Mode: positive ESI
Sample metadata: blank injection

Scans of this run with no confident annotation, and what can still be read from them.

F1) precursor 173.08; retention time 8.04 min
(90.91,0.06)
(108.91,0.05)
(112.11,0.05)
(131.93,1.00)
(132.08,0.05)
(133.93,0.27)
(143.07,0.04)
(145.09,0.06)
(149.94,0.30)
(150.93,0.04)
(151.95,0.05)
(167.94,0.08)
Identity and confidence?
Reads as inorganic or metal-containing ion. A better scan would help confirm this.

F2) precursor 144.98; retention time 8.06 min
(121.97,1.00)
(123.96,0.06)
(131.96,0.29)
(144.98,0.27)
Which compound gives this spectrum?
Best ion formula, uncertain: C5H2N2NaS+. A better scan would help confirm this.

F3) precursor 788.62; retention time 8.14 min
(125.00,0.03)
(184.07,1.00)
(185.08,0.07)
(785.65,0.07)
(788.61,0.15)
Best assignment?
C44H87NO8P+; most likely C44H86NO8P as [M+H]+. No structure assigned. Likely class: Glycerophospholipids. A better scan would help confirm this.

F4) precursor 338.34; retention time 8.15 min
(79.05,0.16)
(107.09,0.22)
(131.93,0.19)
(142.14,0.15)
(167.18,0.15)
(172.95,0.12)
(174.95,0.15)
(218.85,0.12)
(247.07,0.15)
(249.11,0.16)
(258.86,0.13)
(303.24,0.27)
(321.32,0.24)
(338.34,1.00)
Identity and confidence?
Ion formula C22H44NO+; adduct and structure open. A better scan would help confirm this.

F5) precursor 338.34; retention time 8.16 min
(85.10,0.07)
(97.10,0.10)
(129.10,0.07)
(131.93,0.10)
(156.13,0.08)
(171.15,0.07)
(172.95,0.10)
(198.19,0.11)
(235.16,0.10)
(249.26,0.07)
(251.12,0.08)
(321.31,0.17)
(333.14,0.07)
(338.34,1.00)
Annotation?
Ion formula C22H44NO+; adduct and structure open. A better scan would help confirm this.

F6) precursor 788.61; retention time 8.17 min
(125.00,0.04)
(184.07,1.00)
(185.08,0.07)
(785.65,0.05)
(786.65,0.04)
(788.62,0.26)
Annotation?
C44H87NO8P+; most likely C44H86NO8P as [M+H]+. No structure assigned. Likely class: Glycerophospholipids. A better scan would help confirm this.

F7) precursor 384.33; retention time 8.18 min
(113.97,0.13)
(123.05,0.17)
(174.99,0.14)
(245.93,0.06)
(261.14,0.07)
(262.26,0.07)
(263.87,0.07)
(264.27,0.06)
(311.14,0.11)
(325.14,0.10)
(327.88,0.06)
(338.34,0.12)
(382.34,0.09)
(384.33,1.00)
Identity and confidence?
Best ion formula, uncertain: C23H46NOS+. This spectrum alone may not be enough to confirm it.

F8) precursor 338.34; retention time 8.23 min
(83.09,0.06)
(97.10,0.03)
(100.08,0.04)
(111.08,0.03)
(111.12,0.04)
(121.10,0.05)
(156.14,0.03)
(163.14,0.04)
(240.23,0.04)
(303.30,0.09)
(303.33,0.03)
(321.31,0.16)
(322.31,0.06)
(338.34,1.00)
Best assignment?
Ion formula C22H44NO+; adduct and structure open. A better scan would help confirm this.
